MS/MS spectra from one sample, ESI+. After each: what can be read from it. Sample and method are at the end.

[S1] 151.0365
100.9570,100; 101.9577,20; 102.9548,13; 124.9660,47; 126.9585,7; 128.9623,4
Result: Likely inorganic or metal-containing ion. Retention 42.7 min.

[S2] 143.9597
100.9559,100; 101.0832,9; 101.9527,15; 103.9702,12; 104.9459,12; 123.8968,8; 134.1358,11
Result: Likely inorganic or metal-containing ion. Retention 40.9 min.

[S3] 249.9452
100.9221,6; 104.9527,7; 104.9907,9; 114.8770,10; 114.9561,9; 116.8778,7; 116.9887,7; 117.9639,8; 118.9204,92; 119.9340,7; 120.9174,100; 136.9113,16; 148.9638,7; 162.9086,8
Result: Likely inorganic or metal-containing ion. Retention 40.6 min.

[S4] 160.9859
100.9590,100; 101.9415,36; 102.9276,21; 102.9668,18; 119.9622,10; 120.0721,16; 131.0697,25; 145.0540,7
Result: Likely inorganic or metal-containing ion. Retention 42.5 min.

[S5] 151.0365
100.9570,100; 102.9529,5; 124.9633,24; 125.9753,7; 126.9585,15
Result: Likely inorganic or metal-containing ion. Retention 42.0 min.

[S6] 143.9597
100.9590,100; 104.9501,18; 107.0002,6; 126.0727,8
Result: Likely inorganic or metal-containing ion. Retention 41.9 min.

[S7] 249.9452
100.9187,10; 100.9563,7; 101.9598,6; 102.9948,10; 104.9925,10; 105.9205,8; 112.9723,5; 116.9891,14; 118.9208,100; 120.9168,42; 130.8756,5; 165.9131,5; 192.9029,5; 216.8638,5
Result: Likely inorganic or metal-containing ion. Retention 41.8 min.

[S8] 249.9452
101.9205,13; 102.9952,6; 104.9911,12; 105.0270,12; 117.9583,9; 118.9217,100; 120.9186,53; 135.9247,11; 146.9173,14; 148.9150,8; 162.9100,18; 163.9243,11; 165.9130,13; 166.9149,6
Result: Likely inorganic or metal-containing ion. Retention 41.6 min.

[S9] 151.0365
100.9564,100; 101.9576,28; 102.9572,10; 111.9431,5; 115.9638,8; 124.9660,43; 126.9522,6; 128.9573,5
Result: Likely inorganic or metal-containing ion. Retention 42.1 min.

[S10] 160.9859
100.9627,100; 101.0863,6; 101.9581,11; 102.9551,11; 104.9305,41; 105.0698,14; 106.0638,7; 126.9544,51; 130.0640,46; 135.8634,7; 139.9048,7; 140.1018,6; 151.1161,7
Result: Likely inorganic or metal-containing ion. Retention 42.9 min.

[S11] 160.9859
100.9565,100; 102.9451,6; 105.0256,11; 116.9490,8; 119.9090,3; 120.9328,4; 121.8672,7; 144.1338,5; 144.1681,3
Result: Likely inorganic or metal-containing ion. Retention 40.5 min.

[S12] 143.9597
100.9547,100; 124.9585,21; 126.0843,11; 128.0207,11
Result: Likely inorganic or metal-containing ion. Retention 40.8 min.

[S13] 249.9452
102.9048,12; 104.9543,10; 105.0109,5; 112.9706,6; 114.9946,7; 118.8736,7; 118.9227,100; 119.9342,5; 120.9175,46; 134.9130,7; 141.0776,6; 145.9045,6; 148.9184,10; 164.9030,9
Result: Likely inorganic or metal-containing ion. Retention 41.4 min.

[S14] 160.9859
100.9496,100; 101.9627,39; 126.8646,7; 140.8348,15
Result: Likely inorganic or metal-containing ion. Retention 42.0 min.

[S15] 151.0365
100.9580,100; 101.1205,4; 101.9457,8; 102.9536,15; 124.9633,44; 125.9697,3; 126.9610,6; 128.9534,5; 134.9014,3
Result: Likely inorganic or metal-containing ion. Retention 42.3 min.

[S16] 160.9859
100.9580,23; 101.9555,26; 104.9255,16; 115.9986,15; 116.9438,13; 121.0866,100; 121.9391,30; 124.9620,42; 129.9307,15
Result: Likely inorganic or metal-containing ion. Retention 40.5 min.

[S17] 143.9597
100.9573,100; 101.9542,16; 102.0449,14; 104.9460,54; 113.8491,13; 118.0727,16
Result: Likely inorganic or metal-containing ion. Retention 41.1 min.

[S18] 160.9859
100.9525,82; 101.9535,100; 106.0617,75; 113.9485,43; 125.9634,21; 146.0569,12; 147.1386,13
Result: Likely inorganic or metal-containing ion. Retention 41.5 min.

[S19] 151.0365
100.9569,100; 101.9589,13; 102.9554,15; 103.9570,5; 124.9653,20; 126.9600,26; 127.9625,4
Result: Likely inorganic or metal-containing ion. Retention 41.7 min.

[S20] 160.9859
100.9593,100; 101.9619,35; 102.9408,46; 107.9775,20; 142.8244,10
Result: Likely inorganic or metal-containing ion. Retention 41.6 min.

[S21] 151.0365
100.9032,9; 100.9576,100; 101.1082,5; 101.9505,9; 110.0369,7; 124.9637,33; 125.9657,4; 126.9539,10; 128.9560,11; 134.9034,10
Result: Likely inorganic or metal-containing ion. Retention 42.9 min.

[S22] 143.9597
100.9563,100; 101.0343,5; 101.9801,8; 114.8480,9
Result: Likely inorganic or metal-containing ion. Retention 40.7 min.

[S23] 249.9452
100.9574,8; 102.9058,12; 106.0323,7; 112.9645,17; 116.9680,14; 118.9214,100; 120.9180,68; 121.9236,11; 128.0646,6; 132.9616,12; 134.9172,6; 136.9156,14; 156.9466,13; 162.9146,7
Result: Likely inorganic or metal-containing ion. Retention 40.8 min.

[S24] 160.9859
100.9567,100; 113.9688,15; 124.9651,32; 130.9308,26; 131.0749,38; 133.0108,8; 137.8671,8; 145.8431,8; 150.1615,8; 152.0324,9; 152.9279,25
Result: Likely inorganic or metal-containing ion. Retention 41.4 min.

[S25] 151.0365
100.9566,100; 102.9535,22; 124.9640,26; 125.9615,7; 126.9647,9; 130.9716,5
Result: Likely inorganic or metal-containing ion. Retention 43.0 min.

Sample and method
Mass spectrometer: 6530 QTOF/MS
Run details: run type: blank
Project: sildenafil citrate in vitro metabolism data at human, rat, mouse, monkey, dog microsome
